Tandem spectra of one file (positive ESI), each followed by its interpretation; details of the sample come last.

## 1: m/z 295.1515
145.064|0.225(C10H9O+) 146.067|0.031 161.059|0.059(C10H9O2+) 175.075|1.000(C11H11O2+) 176.078|0.120 177.054|0.021 189.055|0.027 193.048|0.027 203.106|0.079(C13H15O2+) 207.065|0.030
219.065|0.288 220.068|0.046 233.080|0.036 247.095|0.074(C14H15O4+)
Annotation: Tentative composition C16H23O5+. Eluted at 212 s.

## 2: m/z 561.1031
472.078|0.178(C26H16O9+•) 490.088|0.296(C26H18O10+•) 500.074|0.076 501.082|0.076 511.064|0.101(C28H15O10+) 512.075|0.077 515.098|0.096 528.070|0.183 529.076|0.266(C28H17O11+) 530.082|0.202(C28H18O11+•)
543.092|0.140(C29H19O11+) 546.079|1.000(C28H18O12+•) 547.082|0.310 561.104|0.657(C29H21O12+ (precursor))
Annotation: Ion C29H21O12+, likely [M+H]+ of C29H20O12; structure open. Eluted at 223 s.

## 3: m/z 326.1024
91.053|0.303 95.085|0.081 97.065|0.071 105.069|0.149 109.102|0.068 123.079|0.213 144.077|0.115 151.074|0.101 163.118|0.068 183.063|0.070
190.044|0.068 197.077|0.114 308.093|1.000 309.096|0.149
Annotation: The ion is C18H16NO5+. This scan alone may not settle the call. Eluted at 229 s.

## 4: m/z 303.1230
91.053|0.020 103.054|0.024 159.043|0.458(C10H7O2+) 160.047|0.044 177.054|0.269(C10H9O3+) 178.057|0.030 179.069|0.024 195.064|0.063(C10H11O4+ (piece *c1c(O)c2c(c(C)c1OC)COC2=O)) 207.065|1.000(C11H11O4+ (piece *Cc1c(O)c2c(c(C)c1OC)COC2=O)) 208.068|0.110
Annotation: [M+H-H2O]+ of C17H20O6, probably mycophenolic acid, COc1c(C)c2c(c(O)c1CC=C(C)CCC(=O)O)C(=O)OC2. Class: Isocoumarans. Eluted at 238 s.
Possible structures for C17H20O6 [M+H-H2O]+ (probability): 88% mycophenolic acid, COc1c(C)c2c(c(O)c1CC=C(C)CCC(=O)O)C(=O)OC2 | 3% COc1c(C)c2c(c(O)c1CC=C(C)CCC(=O)O)CC(=O)O2 | 9% something else

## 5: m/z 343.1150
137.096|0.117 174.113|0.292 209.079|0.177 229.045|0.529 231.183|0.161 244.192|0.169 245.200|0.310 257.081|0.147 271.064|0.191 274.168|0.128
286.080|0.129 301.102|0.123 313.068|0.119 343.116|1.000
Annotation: Losses from the precursor: C2H2O to 301.102. No confident formula. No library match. Eluted at 240 s.

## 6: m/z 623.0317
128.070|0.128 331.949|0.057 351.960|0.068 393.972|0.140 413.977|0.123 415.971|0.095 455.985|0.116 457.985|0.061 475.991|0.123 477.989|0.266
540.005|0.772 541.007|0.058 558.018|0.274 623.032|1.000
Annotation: By mass alone: 128.070 C6H10NO2+. No confident formula. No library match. Eluted at 261 s.

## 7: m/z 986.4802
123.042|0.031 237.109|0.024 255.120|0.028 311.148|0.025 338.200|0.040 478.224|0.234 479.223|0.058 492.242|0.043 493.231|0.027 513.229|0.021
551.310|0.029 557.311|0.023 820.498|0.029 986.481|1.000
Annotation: No confident formula. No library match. Eluted at 271 s.

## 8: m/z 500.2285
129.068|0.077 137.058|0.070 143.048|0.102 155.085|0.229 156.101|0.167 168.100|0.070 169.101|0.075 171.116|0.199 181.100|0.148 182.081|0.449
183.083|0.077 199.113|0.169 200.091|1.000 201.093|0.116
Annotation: By mass alone: 171.116 C13H15+, 169.101 C13H13+, 155.085 C12H11+. No confident formula. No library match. Eluted at 285 s.

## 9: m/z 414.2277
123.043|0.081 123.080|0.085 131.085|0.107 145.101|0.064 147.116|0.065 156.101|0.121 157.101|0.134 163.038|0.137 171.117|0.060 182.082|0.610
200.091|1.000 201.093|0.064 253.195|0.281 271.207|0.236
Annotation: By mass alone: 171.117 C13H15+, 157.101 C12H13+, 147.116 C11H15+, 145.101 C11H13+, 131.085 C10H11+. No confident formula. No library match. Eluted at 288 s.

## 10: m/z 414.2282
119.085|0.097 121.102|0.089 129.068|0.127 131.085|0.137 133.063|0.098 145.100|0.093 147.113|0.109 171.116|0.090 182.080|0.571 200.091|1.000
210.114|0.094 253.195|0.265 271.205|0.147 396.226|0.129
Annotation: By mass alone: 171.116 C13H15+, 131.085 C10H11+, 119.085 C9H11+. No confident formula. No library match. Eluted at 289 s.

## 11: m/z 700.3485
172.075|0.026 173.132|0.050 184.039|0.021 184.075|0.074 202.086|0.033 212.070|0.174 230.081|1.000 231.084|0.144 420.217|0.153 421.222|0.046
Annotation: By mass alone: 173.132 C13H17+. Candidate ion formulas, none certain: C32H55NNaO14+ (100% of fragment height). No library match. Eluted at 290 s.

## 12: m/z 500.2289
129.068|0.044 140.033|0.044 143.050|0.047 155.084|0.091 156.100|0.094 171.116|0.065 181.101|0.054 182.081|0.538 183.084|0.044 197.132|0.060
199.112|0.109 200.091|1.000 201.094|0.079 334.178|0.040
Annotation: By mass alone: 171.116 C13H15+, 155.084 C12H11+. No confident formula. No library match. Eluted at 291 s.

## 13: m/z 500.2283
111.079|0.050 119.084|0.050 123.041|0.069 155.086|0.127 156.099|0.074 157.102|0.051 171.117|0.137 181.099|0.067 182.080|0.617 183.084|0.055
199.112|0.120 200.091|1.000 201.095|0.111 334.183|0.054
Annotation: By mass alone: 171.117 C13H15+, 155.086 C12H11+. No confident formula. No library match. Eluted at 292 s.

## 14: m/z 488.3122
120.080|1.000(C8H10N+) 121.083|0.079 132.101|0.084(C6H14NO2+) 139.111|0.309(C9H15O+) 146.095|0.197(C10H12N+) 156.137|0.102(C9H18NO+) 157.134|0.084 258.185|0.641(C17H24NO+) 259.183|0.272 276.196|0.269
286.181|0.137 287.180|0.078 304.190|0.277(C18H26NO3+) 305.187|0.179
Annotation: [M+H]+ of C27H41N3O5; a weak lead is Beauveriolide III, CCCCC(C)C1CC(O)=NC(Cc2ccccc2)C(O)=NC(C)C(O)=NC(C(C)CC)C(=O)O1 or something close to it. Eluted at 293 s.
Possible structures for C27H41N3O5 [M+H]+ (probability): 23% Beauveriolide III, CCCCC(C)C1CC(O)=NC(Cc2ccccc2)C(O)=NC(C)C(O)=NC(C(C)CC)C(=O)O1 | 13% Beauverolide I, CCCCC(C)C1CC(=O)NC(Cc2ccccc2)C(=O)NC(C)C(=O)NC(CC(C)C)C(=O)O1 | 64% something else

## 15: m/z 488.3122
86.096|0.079(C5H12N+) 120.080|1.000(C8H10N+) 121.084|0.095 132.101|0.100(C6H14NO2+) 139.111|0.260(C9H15O+) 146.096|0.184(C10H12N+) 156.137|0.114(C9H18NO+) 157.132|0.060 258.185|0.683(C17H24NO+) 259.186|0.250
276.197|0.206 286.180|0.118(C18H24NO2+) 304.192|0.193 305.186|0.152
Annotation: [M+H]+ of C27H41N3O5; a weak lead is Beauveriolide III, CCCCC(C)C1CC(O)=NC(Cc2ccccc2)C(O)=NC(C)C(O)=NC(C(C)CC)C(=O)O1 or something close to it. Eluted at 296 s.
Possible structures for C27H41N3O5 [M+H]+ (probability): 23% Beauveriolide III, CCCCC(C)C1CC(O)=NC(Cc2ccccc2)C(O)=NC(C)C(O)=NC(C(C)CC)C(=O)O1 | 13% Beauverolide I, CCCCC(C)C1CC(=O)NC(Cc2ccccc2)C(=O)NC(C)C(=O)NC(CC(C)C)C(=O)O1 | 64% something else

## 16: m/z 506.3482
105.033|0.307(C7H5O+) 106.036|0.021 117.069|0.136(C9H9+) 122.059|0.052(C7H8NO+) 134.096|0.042(C9H12N+) 224.107|0.153(C15H14NO+) 225.110|0.023 238.123|1.000(C16H16NO+) 239.126|0.159 256.133|0.104(C16H18NO2+)
Annotation: Tentative composition C29H48NO6+. This scan alone may not settle the call. Eluted at 297 s.

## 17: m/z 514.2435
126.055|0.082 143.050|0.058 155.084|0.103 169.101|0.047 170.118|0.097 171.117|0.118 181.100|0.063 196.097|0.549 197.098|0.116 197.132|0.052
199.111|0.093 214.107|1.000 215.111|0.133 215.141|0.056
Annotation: By mass alone: 171.117 C13H15+, 170.118 C9H16NO2+, 155.084 C12H11+. No confident formula. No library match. Eluted at 301 s.

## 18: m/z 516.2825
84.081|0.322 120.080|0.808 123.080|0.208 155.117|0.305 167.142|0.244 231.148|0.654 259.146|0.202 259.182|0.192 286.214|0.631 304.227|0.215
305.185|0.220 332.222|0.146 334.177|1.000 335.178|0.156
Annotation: By mass alone: 167.142 C11H19O+, 155.117 C8H15N2O+, 120.080 C8H10N+, 84.081 C5H10N+. Often a marker: 120.080 (phenylalanine immonium), 84.081 (lysine or pipecolate immonium); isomers are possible. No confident formula. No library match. Eluted at 321 s.

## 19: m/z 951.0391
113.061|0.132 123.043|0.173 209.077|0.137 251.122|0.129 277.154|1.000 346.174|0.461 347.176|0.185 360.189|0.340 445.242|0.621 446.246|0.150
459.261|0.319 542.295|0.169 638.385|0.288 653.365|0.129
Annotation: No confident formula. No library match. Eluted at 330 s.

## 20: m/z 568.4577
81.070|0.023 102.091|0.083(C5H12NO+) 123.041|0.024 123.116|0.203(C9H15+) 197.078|0.020 311.294|0.299(C20H39O2+) 312.299|0.068 323.146|0.021 368.352|1.000(C23H46NO2+) 369.357|0.242
370.360|0.028 394.369|0.040 568.458|0.228(C33H62NO6+ (precursor))
Annotation: Ion C33H62NO6+, likely [M+H]+ of C33H61NO6; structure open. Eluted at 339 s.
Possible structures for C33H61NO6 [M+H]+ (probability): 21% CCCCCCCCCCCCCCCCCC(=O)OCCN1C(C)(C)CC(OC(=O)CCC(=O)O)CC1(C)C (in silico) | 79% something else

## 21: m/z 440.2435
84.044|0.583(C4H6NO+) 123.038|0.277 123.078|0.332 137.059|0.238(C8H9O2+) 154.050|0.423 159.116|1.000(C12H15+) 171.116|0.256(C13H15+) 172.060|0.344(C7H10NO4+) 180.030|0.479 185.131|0.471(C14H17+)
198.041|0.621 208.060|0.333(C10H10NO4+) 225.162|0.563(C17H21+) 227.179|0.854(C17H23+)
Annotation: Tentative composition C26H34NO5+. Eluted at 339 s.

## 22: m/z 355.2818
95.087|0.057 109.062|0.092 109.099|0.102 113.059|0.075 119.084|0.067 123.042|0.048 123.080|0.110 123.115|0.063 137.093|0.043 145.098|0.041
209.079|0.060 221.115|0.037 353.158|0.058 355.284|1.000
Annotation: By mass alone: 113.059 C6H9O2+. No confident formula. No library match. Eluted at 340 s.

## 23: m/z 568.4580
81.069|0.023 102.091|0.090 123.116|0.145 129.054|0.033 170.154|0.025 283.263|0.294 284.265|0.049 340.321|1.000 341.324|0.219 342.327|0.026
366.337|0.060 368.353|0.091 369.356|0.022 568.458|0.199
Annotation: Tentative composition C33H62NO6+. This scan alone may not settle the call. Eluted at 341 s.

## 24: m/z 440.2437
131.084|0.260(C10H11+) 145.101|0.409(C11H13+) 154.049|0.466(C7H8NO3+) 157.102|0.252 159.116|0.392(C12H15+) 172.058|0.269 180.031|0.259 185.133|0.391 187.147|0.365(C14H19+) 198.040|0.526(C8H8NO5+)
208.059|0.403(C10H10NO4+) 225.163|0.316(C17H21+) 227.179|1.000(C17H23+) 228.184|0.232
Annotation: Tentative composition C26H34NO5+. Eluted at 342 s.

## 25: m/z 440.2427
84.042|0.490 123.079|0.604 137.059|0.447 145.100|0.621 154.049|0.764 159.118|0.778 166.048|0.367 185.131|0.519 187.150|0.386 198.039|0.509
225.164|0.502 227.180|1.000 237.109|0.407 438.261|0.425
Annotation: No confident formula. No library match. Eluted at 345 s.

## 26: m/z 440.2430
84.044|0.192(C4H6NO+) 131.084|0.367(C10H11+) 145.101|0.406(C11H13+) 154.050|0.314(C7H8NO3+) 159.116|0.570(C12H15+) 171.115|0.271(C13H15+) 172.060|0.212(C7H10NO4+) 180.029|0.241(C8H6NO4+) 185.131|0.291(C14H17+) 187.148|0.317(C14H19+)
198.039|0.387(C8H8NO5+) 208.059|0.267(C10H10NO4+) 225.163|0.281(C17H21+) 227.179|1.000(C17H23+)
Annotation: Tentative composition C26H34NO5+. Eluted at 347 s.

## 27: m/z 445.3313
81.070|0.195(C6H9+) 123.042|0.133 133.101|0.180(C10H13+) 137.059|0.139(C8H9O2+) 145.100|0.224(C11H13+) 147.117|0.250(C11H15+) 149.131|0.209(C11H17+) 191.106|0.145(C12H15O2+) 197.079|0.151(C10H13O4+) 257.191|0.136
385.307|0.135(C26H41O2+) 409.312|0.253 443.334|1.000 445.328|0.281(C28H45O4+ (precursor))
Annotation: Ion C28H45O4+, likely [M+H]+ of C28H44O4; structure open. Eluted at 354 s.

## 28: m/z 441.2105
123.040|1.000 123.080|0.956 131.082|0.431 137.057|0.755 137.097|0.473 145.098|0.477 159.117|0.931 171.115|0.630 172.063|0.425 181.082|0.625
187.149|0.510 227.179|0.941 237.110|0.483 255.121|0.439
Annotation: Tentative composition C22H33O9+. This scan alone may not settle the call. Eluted at 357 s.

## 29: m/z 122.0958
79.055|0.138(C6H7+) 105.043|0.108 106.064|0.349(C7H8N+) 107.070|0.219 120.079|0.122 122.096|1.000(C8H12N+ (precursor))
Annotation: Ion C8H12N+, likely [M+H]+ of C8H11N; structure open. This scan alone may not settle the call. Eluted at 359 s.
Possible structures for C8H11N [M+H]+ (probability): 15% 2,4,6-Trimethylpyridine, Cc1cc(C)nc(C)c1 | 3% 3,5-Xylidine, Cc1cc(C)cc(N)c1 | 82% something else

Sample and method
Organism or sample type: Chrysosporium merdarium
Acquired on: impact HD
Preparation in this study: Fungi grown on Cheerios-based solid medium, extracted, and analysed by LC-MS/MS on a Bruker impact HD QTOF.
Material: fungal culture extract
Medium: Cheerios-based medium
Project: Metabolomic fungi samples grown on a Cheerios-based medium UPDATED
